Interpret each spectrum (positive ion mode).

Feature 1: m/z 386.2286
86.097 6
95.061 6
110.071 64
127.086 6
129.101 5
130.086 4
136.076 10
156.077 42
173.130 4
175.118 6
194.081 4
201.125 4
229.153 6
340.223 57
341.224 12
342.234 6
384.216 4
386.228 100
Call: Ion formula probably C18H32N3O6+. Likely class: Carboxylic acids and derivatives. A better scan would help confirm this. Retention time: 2.6 min.

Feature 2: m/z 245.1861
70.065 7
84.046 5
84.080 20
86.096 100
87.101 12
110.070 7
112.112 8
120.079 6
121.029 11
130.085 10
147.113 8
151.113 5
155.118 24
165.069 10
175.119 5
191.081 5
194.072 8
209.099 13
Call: Ion C12H25N2O3+, likely [M+H]+ of C12H24N2O3; structure open. Likely class: Carboxylic acids and derivatives. Retention time: 2.6 min.

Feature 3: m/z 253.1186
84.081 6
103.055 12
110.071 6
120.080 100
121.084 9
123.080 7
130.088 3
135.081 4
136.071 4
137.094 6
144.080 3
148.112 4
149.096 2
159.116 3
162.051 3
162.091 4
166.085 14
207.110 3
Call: [M+H]+ of C12H16N2O4; a weak lead is Ser-phe, NC(CO)C(=O)NC(Cc1ccccc1)C(=O)O or something close to it. Likely class: Carboxylic acids and derivatives. Retention time: 1.1 min.
Chance of each structure for C12H16N2O4 [M+H]+: Ser-phe, NC(CO)C(=O)NC(Cc1ccccc1)C(=O)O 38%; H-Phe-Ser-OH, NC(Cc1ccccc1)C(=O)NC(CO)C(=O)O 3%; not listed 59%

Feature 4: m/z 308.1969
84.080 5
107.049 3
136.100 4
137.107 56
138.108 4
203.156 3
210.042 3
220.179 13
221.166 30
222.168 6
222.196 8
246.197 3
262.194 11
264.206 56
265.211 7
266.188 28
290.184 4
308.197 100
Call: Ion C16H26N3O3+, likely [M+H]+ of C16H25N3O3; structure open. A better scan would help confirm this. Retention time: 2.1 min.

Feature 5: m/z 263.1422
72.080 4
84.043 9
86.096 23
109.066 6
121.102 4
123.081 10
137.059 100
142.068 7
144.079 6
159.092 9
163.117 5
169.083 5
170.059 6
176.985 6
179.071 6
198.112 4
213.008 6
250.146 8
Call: [M+H]+ of C11H22N2O3S; a weak lead is H-Ile-Met-OH, CCC(C)C(N)C(=O)NC(CCSC)C(=O)O or something close to it. Likely class: Carboxylic acids and derivatives. A better scan would help confirm this. Retention time: 1.7 min.

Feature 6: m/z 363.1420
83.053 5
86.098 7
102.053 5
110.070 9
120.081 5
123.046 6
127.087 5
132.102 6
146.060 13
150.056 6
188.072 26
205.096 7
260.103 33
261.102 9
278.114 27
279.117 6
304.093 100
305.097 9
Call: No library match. No confident formula. Fragments with one fitting formula: 127.087 C6H11N2O+, 120.081 C8H10N+. Retention time: 1.4 min.

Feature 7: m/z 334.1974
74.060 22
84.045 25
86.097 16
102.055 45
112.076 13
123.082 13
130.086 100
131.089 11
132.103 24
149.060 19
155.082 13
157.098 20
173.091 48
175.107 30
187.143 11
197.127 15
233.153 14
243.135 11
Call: Ion formula probably C14H28N3O6+. Another ion of the same compound would help confirm this. Retention time: 2.0 min.

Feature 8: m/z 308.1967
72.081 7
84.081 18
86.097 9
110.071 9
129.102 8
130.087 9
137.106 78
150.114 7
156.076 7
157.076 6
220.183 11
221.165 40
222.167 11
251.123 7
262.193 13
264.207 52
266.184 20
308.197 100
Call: Ion C16H26N3O3+, likely [M+H]+ of C16H25N3O3; structure open. A better scan would help confirm this. Retention time: 1.5 min.

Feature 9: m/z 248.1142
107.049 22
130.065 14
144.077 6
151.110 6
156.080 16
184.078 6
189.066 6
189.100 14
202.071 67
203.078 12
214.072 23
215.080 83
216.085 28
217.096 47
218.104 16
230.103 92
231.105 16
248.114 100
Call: Ion C11H14N5O2+, likely [M+H]+ of C11H13N5O2; structure open. A better scan would help confirm this. Retention time: 2.2 min.
Chance of each structure for C11H13N5O2 [M+H]+: CC(CO)c1cn2c3nc[nH]c3c(=O)n(C)c2n1 (in silico) 12%; not listed 88%

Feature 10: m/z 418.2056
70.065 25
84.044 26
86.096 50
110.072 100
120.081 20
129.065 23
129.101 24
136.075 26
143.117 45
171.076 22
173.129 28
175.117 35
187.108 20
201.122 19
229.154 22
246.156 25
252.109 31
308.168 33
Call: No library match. No confident formula. Fragments with one fitting formula: 120.081 C8H10N+, 86.096 C5H12N+, 70.065 C4H8N+. Commonly read as 120.081 (phenylalanine immonium), 86.096 (leucine or isoleucine immonium), 70.065 (proline immonium), though other structures fit. Retention time: 2.6 min.

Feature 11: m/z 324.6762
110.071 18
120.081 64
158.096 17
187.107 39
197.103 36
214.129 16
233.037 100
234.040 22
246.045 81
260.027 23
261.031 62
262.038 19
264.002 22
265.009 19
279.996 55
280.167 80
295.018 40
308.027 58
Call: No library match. No confident formula. Fragments with one fitting formula: 120.081 C8H10N+. Commonly read as 120.081 (phenylalanine immonium), though other structures fit. Retention time: 2.6 min.

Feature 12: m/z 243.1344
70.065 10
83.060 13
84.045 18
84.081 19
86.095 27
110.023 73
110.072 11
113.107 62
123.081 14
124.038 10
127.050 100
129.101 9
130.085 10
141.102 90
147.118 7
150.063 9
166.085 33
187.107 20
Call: Ion formula probably C11H19N2O4+. Retention time: 0.8 min.

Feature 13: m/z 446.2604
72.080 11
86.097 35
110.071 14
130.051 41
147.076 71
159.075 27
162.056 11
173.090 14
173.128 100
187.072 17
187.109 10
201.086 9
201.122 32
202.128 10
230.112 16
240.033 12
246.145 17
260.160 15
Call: Ion C19H36N5O7+, likely [M+H]+ of C19H35N5O7; structure open. Retention time: 2.5 min.

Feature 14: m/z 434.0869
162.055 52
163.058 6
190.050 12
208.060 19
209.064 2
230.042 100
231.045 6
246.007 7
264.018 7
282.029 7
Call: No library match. Formula candidates: C15H20N3O10S+ 0.25. Retention time: 2.5 min.

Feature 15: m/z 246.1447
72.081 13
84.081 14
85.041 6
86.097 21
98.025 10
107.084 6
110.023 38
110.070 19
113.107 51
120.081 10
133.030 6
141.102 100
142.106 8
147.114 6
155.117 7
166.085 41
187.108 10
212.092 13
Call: [M+H]+ of C10H19N3O4; a weak lead is Asn-Leu, CC(C)CC(NC(=O)C(N)CC(N)=O)C(=O)O or something close to it. Likely class: Carboxylic acids and derivatives. Retention time: 0.7 min.
Chance of each structure for C10H19N3O4 [M+H]+: Asn-Leu, CC(C)CC(NC(=O)C(N)CC(N)=O)C(=O)O 61%; Asparaginyl-Isoleucine, CCC(C)C(NC(=O)C(N)CC(N)=O)C(=O)O 4%; not listed 35%

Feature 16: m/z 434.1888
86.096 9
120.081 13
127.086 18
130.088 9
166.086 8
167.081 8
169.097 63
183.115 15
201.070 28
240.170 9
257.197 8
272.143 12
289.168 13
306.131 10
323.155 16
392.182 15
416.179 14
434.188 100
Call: Ion C17H32N5O4S2+, likely [M+H]+ of C17H31N5O4S2; structure open. A better scan would help confirm this. Retention time: 0.6 min.

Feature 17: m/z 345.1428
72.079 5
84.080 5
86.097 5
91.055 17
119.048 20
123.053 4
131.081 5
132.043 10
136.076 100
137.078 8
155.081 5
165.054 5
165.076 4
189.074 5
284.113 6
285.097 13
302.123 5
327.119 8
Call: Likely Tyr-Tyr, NC(Cc1ccc(O)cc1)C(=O)NC(Cc1ccc(O)cc1)C(=O)O or a close isomer (C18H20N2O5, [M+H]+). Likely class: Carboxylic acids and derivatives. Retention time: 1.9 min.
Chance of each structure for C18H20N2O5 [M+H]+: Tyr-Tyr, NC(Cc1ccc(O)cc1)C(=O)NC(Cc1ccc(O)cc1)C(=O)O 70%; not listed 30%

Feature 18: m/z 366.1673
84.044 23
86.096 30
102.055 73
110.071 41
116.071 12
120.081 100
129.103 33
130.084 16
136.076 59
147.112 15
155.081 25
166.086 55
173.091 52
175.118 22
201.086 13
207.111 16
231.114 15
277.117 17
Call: [M+H]+ of C17H23N3O6; a weak lead is Ala-Phe-Glu, CC(N)C(=O)NC(Cc1ccccc1)C(=O)NC(CCC(=O)O)C(=O)O or something close to it. Retention time: 2.6 min.

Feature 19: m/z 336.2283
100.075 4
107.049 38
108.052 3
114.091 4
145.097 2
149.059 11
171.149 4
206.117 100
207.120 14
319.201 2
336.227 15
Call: Ion C18H30N3O3+, likely [M+H]+ of C18H29N3O3; structure open. Likely class: Phenols. Retention time: 2.5 min.
Chance of each structure for C18H29N3O3 [M+H]+: CC(=O)NCCCCNCCCNC(=O)CCc1ccc(O)cc1 (in silico) 20%; not listed 80%

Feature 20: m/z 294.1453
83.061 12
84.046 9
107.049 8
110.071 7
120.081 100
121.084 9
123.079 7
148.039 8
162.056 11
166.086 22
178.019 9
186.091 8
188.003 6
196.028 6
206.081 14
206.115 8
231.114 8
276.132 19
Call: Likely Gln-Phe, NC(=O)CCC(N)C(=O)NC(Cc1ccccc1)C(=O)O or a close isomer (C14H19N3O4, [M+H]+). Likely class: Carboxylic acids and derivatives. Retention time: 1.4 min.
Chance of each structure for C14H19N3O4 [M+H]+: Gln-Phe, NC(=O)CCC(N)C(=O)NC(Cc1ccccc1)C(=O)O 70%; not listed 30%

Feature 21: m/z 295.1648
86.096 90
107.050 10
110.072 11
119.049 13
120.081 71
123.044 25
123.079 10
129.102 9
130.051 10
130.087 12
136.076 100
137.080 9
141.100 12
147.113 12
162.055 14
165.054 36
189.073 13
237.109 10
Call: Ion C15H23N2O4+, likely [M+H]+ of C15H22N2O4; structure open. Likely class: Carboxylic acids and derivatives. A better scan would help confirm this. Retention time: 2.3 min.
Chance of each structure for C15H22N2O4 [M+H]+: H-Leu-Tyr-OH, CC(C)CC(N)C(=O)NC(Cc1ccc(O)cc1)C(=O)O 15%; Ile-Tyr, CCC(C)C(N)C(=O)NC(Cc1ccc(O)cc1)C(=O)O 3%; not listed 82%

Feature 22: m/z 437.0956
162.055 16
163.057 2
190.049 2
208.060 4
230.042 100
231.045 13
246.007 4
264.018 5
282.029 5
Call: Ion formula probably C20H18N2NaO8+. Retention time: 2.4 min.

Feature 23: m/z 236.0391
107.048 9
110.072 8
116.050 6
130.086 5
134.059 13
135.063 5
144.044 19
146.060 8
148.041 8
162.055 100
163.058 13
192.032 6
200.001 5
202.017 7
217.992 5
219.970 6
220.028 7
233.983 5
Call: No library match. Formula candidates: C11H10NO3S+ 0.42. Fragments with one fitting formula: 116.050 C8H6N+. Retention time: 2.5 min.

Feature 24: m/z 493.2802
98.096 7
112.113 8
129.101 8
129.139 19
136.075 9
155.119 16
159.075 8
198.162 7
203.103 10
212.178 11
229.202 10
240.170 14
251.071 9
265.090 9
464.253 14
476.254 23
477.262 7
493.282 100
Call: [M+H]+ of C28H36N4O4; a weak lead is O=C1C2c3cc(ccc3OC2c2ccc(O)cc2)C2CC(O)=NCCCN1CCCCNCCCN2 or something close to it. A better scan would help confirm this. Retention time: 2.6 min.
Chance of each structure for C28H36N4O4 [M+H]+: O=C1C2c3cc(ccc3OC2c2ccc(O)cc2)C2CC(O)=NCCCN1CCCCNCCCN2 38%; O=C1CC2NCCCNCCCCN(CCCN1)C(=O)C1c3c(cccc32)OC1c1ccc(O)cc1 11%; O=C1CC2NCCCNCCCCN(CCCN1)C(=O)C=Cc1ccc(O)c(c1)Oc1ccc2cc1 5%; not listed 46%

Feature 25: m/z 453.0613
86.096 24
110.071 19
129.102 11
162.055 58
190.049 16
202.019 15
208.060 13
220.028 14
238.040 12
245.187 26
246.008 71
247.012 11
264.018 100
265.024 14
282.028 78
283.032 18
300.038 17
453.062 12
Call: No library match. No confident formula. Fragments with one fitting formula: 86.096 C5H12N+. Commonly read as 86.096 (leucine or isoleucine immonium), though other structures fit. Retention time: 2.5 min.

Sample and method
Sample origin: Mus musculus
Instrument: maXis
Preparation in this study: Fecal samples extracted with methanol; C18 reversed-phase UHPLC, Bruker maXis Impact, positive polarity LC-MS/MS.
This injection: method: C18 RP-UHPLC, positive mode, maXis Impact; extract: methanol; material: feces
Study: SEED Mouse Fecal
Tags: mouse, fecal, SEED
